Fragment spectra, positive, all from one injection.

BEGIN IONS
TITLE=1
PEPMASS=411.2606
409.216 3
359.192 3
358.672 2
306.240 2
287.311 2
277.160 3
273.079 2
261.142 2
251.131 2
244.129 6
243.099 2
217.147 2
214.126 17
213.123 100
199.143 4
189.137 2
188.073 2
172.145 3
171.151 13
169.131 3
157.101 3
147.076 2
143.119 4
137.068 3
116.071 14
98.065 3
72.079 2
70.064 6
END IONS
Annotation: Tentatively CC(C)C(N)C(=O)NC(C(=O)N1CCCC1C(=O)N1CCCC1C(=O)O)C(C)C or a related isomer (C20H34N4O5, [M+H]+). This scan alone may not settle the call. It comes off at 120 s.
Peaks: 70.064: C4H8N+; 116.071: C5H10NO2+; 171.151: C9H19N2O+; 213.123: C10H17N2O3+ (loss of C10H18N2O2); 244.129: C10H18N3O4+ (loss of C10H17NO)
Candidates for C20H34N4O5 [M+H]+, with the chance of each: CC(C)C(N)C(=O)NC(C(=O)N1CCCC1C(=O)N1CCCC1C(=O)O)C(C)C: 53%; other: 47%

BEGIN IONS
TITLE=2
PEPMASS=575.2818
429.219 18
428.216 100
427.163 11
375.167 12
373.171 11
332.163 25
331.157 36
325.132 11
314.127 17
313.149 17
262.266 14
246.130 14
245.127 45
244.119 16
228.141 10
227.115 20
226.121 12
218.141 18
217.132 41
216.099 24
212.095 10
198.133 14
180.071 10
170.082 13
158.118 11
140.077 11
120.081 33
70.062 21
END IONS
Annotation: Likely NC(=O)CCC(NC(=O)C1CCCN1C(=O)C1CCCN1C(=O)C(N)Cc1ccccc1)C(=O)NC(CO)C(=O)O or a close isomer (C27H38N6O8, [M+H]+). This scan alone may not settle the call. It comes off at 121 s.
Peaks: 120.081: C8H10N+; 158.118: C8H16NO2+; 170.082: C8H12NO3+; 198.133: C8H16N5O+; 216.099: C8H14N3O4+; 226.121: C15H16NO+; 228.141: C15H18NO+; 373.171: C15H25N4O7+
Candidates for C27H38N6O8 [M+H]+, with the chance of each: NC(=O)CCC(NC(=O)C1CCCN1C(=O)C1CCCN1C(=O)C(N)Cc1ccccc1)C(=O)NC(CO)C(=O)O: 70%; other: 30%

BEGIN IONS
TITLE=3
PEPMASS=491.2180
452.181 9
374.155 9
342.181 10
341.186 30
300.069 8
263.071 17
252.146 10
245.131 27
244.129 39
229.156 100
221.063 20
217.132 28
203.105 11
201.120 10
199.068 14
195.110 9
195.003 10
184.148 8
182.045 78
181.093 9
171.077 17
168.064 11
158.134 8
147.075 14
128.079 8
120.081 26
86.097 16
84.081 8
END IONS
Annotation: Likely formula C20H34N4O8S ([M+H]+, ion C20H35N4O8S+). Likely class: Polypeptides. This scan alone may not settle the call. It comes off at 121 s.
Peaks: 84.081: C5H10N+; 86.097: C5H12N+; 120.081: C8H10N+; 147.075: C5H11N2O3+; 171.077: C7H11N2O3+; 181.093: C4H13N4O4+; 182.045: C8H8NO4+; 195.110: C5H15N4O4+; 221.063: C12H13O2S+; 229.156: C11H21N2O3+; 244.129: C10H18N3O4+; 252.146: C10H22NO6+; 300.069: C12H14NO8+ (loss of C8H21N3S)

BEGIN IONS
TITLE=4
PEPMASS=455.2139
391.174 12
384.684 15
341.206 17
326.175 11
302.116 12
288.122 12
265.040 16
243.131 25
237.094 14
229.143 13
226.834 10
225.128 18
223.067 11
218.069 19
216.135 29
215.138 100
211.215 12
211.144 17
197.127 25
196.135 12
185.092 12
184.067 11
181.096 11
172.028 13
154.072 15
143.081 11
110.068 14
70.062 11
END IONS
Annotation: Likely formula C20H30N4O8 ([M+H]+, ion C20H31N4O8+). This scan alone may not settle the call. It comes off at 125 s.
Peaks: 143.081: C6H11N2O2+; 154.072: C4H12NO5+; 181.096: C9H13N2O2+; 185.092: C8H13N2O3+; 196.135: C11H18NO2+; 197.127: C10H17N2O2+; 211.144: C11H19N2O2+; 211.215: C13H27N2+; 215.138: C10H19N2O3+; 216.135: C9H18N3O3+; 223.067: C5H11N4O6+; 225.128: C16H17O+; 237.094: C9H17O7+; 265.040: C6H9N4O8+ (loss of C14H22); 288.122: C16H18NO4+ (loss of C4H13N3O4)
Candidates for C20H30N4O8 [M+H]+, with the chance of each: CC(C)C(NC(=O)C1CCCN1C(=O)C(CCC(=O)O)NC(=O)C1CCC(=O)N1)C(=O)O (in silico): 13%; other: 87%

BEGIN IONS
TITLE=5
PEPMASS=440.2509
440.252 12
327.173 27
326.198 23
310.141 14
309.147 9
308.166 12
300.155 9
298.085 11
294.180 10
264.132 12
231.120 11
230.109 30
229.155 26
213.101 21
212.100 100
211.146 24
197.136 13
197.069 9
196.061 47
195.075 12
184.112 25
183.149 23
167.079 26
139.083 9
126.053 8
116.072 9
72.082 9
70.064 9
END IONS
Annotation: Tentative composition C20H34N5O6+. Possibly formed in the source. It comes off at 125 s.
Peaks: 70.064: C4H8N+; 72.082: C4H10N+; 116.072: C5H10NO2+; 183.149: C10H19N2O+; 184.112: C13H14N+; 229.155: C11H21N2O3+; 300.155: C13H22N3O5+ (loss of C7H12N2O); 327.173: C19H23N2O3+ (loss of CH11N3O3); 440.252: C20H34N5O6+ (precursor)

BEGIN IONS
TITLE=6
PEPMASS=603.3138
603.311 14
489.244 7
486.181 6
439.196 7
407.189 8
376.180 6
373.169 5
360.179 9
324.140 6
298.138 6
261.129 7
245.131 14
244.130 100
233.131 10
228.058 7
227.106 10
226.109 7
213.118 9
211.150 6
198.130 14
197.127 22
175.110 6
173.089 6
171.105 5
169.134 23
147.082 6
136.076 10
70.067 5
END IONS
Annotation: Tentative composition C29H43N6O8+. It comes off at 125 s.
Peaks: 136.076: C8H10NO+; 147.082: C10H11O+; 169.134: C9H17N2O+; 198.130: C14H16N+; 213.118: C5H17N4O5+; 233.131: C18H17+; 244.130: C10H18N3O4+; 373.169: C15H25N4O7+; 376.180: C14H26N5O7+; 486.181: C24H28N3O8+ (loss of C5H15N3); 603.311: C29H43N6O8+ (precursor)
Candidates for C29H42N6O8 [M+H]+, with the chance of each: CC(C)C(N)C(=O)N1CCCC1C(=O)NC(Cc1ccc(O)cc1)C(=O)N1CCCC1C(=O)NC(CCC(N)=O)C(=O)O: 39%; other: 61%

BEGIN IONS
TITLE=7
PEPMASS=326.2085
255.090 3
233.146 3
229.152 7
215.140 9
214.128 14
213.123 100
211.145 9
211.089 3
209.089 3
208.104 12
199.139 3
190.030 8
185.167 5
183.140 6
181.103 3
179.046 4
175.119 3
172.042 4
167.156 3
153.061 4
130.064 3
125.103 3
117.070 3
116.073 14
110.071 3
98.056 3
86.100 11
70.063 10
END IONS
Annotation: Likely formula C16H27N3O4 ([M+H]+, ion C16H28N3O4+). It comes off at 127 s.
Peaks: 183.140: C11H19O2+ (loss of C5H9N3O2); 185.167: C10H21N2O+ (loss of C6H7NO3); 211.145: C11H19N2O2+ (loss of C5H9NO2); 213.123: C10H17N2O3+ (loss of C6H11NO); 215.140: C10H19N2O3+ (loss of C6H9NO)
Candidates for C16H27N3O4 [M+H]+, with the chance of each: Ile-Pro-Pro, CCC(C)C(N)C(=O)N1CCCC1C(=O)N1CCCC1C(=O)O: 35%; Leu-Pro-Pro, CC(C)CC(N)C(=O)N1CCCC1C(=O)N1CCCC1C(=O)O: 34%; other: 31%

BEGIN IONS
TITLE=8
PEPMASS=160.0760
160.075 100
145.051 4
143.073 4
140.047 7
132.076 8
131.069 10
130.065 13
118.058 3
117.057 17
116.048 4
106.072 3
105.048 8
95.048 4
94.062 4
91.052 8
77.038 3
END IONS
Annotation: Likely formula C10H9NO ([M+H]+, ion C10H10NO+). It comes off at 127 s.

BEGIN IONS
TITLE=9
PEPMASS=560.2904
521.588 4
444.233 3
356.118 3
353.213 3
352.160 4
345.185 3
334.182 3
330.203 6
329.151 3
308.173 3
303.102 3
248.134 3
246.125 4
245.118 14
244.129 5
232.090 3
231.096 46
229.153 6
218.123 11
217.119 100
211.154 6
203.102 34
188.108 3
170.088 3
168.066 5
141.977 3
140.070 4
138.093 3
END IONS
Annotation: Likely formula C24H41N5O10 ([M+H]+, ion C24H42N5O10+). Likely class: Polypeptides. It comes off at 130 s.
Peaks: 140.070: C7H10NO2+; 168.066: C8H10NO3+; 203.102: C8H15N2O4+; 211.154: C10H19N4O+; 217.119: C9H17N2O4+; 229.153: C11H21N2O3+; 231.096: C9H15N2O5+; 244.129: C10H18N3O4+; 245.118: C15H17O3+
Candidates for C24H41N5O10 [M+H]+, with the chance of each: CCC(C)C(NC(=O)C(CCC(=O)O)NC(=O)C(N)C(C)O)C(=O)N1CCCC1C(=O)NC(C(=O)O)C(C)O (in silico): 10%; CC(C)CC(NC(=O)C(CCC(=O)O)NC(=O)C(N)C(C)O)C(=O)N1CCCC1C(=O)NC(C(=O)O)C(C)O (in silico): 5%; other: 85%

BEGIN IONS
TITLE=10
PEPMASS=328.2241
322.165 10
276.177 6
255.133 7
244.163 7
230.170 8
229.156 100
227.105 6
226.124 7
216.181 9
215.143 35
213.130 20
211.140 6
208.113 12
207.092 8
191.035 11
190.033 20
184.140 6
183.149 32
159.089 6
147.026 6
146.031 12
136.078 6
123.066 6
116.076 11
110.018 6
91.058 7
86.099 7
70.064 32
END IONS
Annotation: Likely formula C16H29N3O4 ([M+H]+, ion C16H30N3O4+). It comes off at 133 s.
Peaks: 70.064: C4H8N+; 123.066: C4H11O4+; 183.149: C10H19N2O+ (loss of C6H11NO3); 213.130: C15H17O+ (loss of CH13N3O3); 215.143: C15H19O+ (loss of CH11N3O3); 227.105: C10H15N2O4+ (loss of C6H15N); 229.156: C11H21N2O3+ (loss of C5H9NO); 244.163: C11H22N3O3+ (loss of C5H8O); 255.133: C12H19N2O4+ (loss of C4H11N)
Candidates for C16H29N3O4 [M+H]+, with the chance of each: Diprotin B, CC(C)CC(NC(=O)C1CCCN1C(=O)C(N)C(C)C)C(=O)O: 19%; CCC(C)C(NC(=O)C1CCCN1C(=O)C(N)C(C)C)C(=O)O: 17%; Ile-Pro-Val, CCC(C)C(N)C(=O)N1CCCC1C(=O)NC(C(=O)O)C(C)C: 11%; other: 53%

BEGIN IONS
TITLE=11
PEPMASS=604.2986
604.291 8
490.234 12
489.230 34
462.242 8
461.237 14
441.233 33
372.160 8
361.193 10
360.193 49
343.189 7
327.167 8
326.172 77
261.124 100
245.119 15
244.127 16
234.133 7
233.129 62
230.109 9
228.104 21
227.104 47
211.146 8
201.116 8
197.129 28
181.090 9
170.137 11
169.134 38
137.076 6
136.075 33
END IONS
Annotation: Likely formula C29H41N5O9 ([M+H]+, ion C29H42N5O9+). Likely class: Polypeptides. This scan alone may not settle the call. It comes off at 138 s.
Peaks: 136.075: C8H10NO+; 169.134: C9H17N2O+; 197.129: C10H17N2O2+; 227.104: C10H15N2O4+; 233.129: C13H17N2O2+; 245.119: C15H17O3+; 261.124: C14H17N2O3+; 461.237: C23H33N4O6+ (loss of C6H9NO3); 489.230: C24H33N4O7+ (loss of C5H9NO2); 604.291: C29H42N5O9+ (precursor)
Candidates for C29H41N5O9 [M+H]+, with the chance of each: beta-casochemotide-1, CC(C)C(NC(=O)C1CCCN1C(=O)C(N)Cc1ccc(O)cc1)C(=O)NC(CCC(=O)O)C(=O)N1CCCC1C(=O)O: 37%; other: 63%

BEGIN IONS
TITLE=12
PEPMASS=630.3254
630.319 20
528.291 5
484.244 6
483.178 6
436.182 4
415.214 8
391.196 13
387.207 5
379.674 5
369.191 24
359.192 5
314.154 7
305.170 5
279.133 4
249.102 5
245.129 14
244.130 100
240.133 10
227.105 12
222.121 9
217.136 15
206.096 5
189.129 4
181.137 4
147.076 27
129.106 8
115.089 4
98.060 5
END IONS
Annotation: Likely formula C30H43N7O8 ([M+H]+, ion C30H44N7O8+). This scan alone may not settle the call. It comes off at 138 s.
Peaks: 98.060: C5H8NO+; 147.076: C5H11N2O3+; 189.129: C13H17O+; 206.096: C15H12N+; 217.136: C13H17N2O+; 222.121: C6H16N5O4+; 240.133: C11H18N3O3+; 245.129: C14H17N2O2+; 249.102: C16H13N2O+; 483.178: C25H27N2O8+ (loss of C5H17N5); 528.291: C26H38N7O5+ (loss of C4H6O3); 630.319: C30H44N7O8+ (precursor)
Candidates for C30H43N7O8 [M+H]+, with the chance of each: NCCCCC(NC(=O)C1CCC(=O)N1)C(=O)NC(Cc1ccccc1)C(=O)N1CCCC1C(=O)NC(CCC(N)=O)C(=O)O (in silico): 15%; other: 85%

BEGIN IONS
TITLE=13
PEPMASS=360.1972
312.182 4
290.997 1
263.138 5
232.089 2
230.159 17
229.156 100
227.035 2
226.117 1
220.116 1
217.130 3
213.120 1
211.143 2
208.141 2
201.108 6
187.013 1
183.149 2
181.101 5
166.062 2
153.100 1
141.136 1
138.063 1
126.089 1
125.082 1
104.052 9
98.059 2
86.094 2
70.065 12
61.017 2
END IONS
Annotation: Tentative composition C16H30N3O4S+. This scan alone may not settle the call. It comes off at 143 s.
Peaks: 70.065: C4H8N+; 104.052: C4H10NS+; 229.156: C11H21N2O3+ (loss of C5H9NOS); 263.138: C14H19N2O3+ (loss of C2H11NOS)
Candidates for C16H29N3O4S [M+H]+, with the chance of each: Met-Pro-Leu, CSCCC(N)C(=O)N1CCCC1C(=O)NC(CC(C)C)C(=O)O: 12%; Met-Pro-Ile, CCC(C)C(NC(=O)C1CCCN1C(=O)C(N)CCSC)C(=O)O: 10%; other: 78%

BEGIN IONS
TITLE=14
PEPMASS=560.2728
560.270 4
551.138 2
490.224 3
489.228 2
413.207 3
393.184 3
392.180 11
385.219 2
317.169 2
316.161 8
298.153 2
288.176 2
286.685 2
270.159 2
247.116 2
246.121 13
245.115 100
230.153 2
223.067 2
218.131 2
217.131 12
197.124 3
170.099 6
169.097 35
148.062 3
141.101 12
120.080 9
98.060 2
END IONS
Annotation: Likely CC(N)C(=O)N1CCCC1C(=O)NC(Cc1ccccc1)C(=O)N1CCCC1C(=O)NC(CCC(=O)O)C(=O)O or a close isomer (C27H37N5O8, [M+H]+). Likely class: Polypeptides. It comes off at 143 s.
Peaks: 120.080: C8H10N+; 169.097: C8H13N2O2+; 316.161: C12H22N5O5+; 560.270: C27H38N5O8+ (precursor)
Candidates for C27H37N5O8 [M+H]+, with the chance of each: CC(N)C(=O)N1CCCC1C(=O)NC(Cc1ccccc1)C(=O)N1CCCC1C(=O)NC(CCC(=O)O)C(=O)O: 76%; other: 24%

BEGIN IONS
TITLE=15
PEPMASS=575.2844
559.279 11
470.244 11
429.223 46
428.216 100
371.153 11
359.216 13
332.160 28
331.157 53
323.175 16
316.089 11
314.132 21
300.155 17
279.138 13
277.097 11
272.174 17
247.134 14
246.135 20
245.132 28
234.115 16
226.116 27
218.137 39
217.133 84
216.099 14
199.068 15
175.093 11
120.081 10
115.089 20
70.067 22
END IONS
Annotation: Likely NC(=O)CCC(NC(=O)C1CCCN1C(=O)C1CCCN1C(=O)C(N)Cc1ccccc1)C(=O)NC(CO)C(=O)O or a close isomer (C27H38N6O8, [M+H]+). Likely class: Polypeptides. This scan alone may not settle the call. It comes off at 143 s.
Peaks: 70.067: C4H8N+; 120.081: C8H10N+; 217.133: C13H17N2O+; 245.132: C19H17+; 247.134: C15H19O3+; 277.097: C17H13N2O2+; 470.244: C24H32N5O5+ (loss of C3H7NO3)
Candidates for C27H38N6O8 [M+H]+, with the chance of each: NC(=O)CCC(NC(=O)C1CCCN1C(=O)C1CCCN1C(=O)C(N)Cc1ccccc1)C(=O)NC(CO)C(=O)O: 72%; other: 28%

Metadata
Organism or sample type: Pseudomonas aeruginosa
MS platform: microTOF LC
Study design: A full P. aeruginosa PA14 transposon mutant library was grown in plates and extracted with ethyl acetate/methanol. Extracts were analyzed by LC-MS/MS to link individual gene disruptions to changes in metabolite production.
Strain: PA14
Extract: ethyl acetate/methanol
Genotype: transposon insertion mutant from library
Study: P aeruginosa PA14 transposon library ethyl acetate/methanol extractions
Tags: proteomics
Accession: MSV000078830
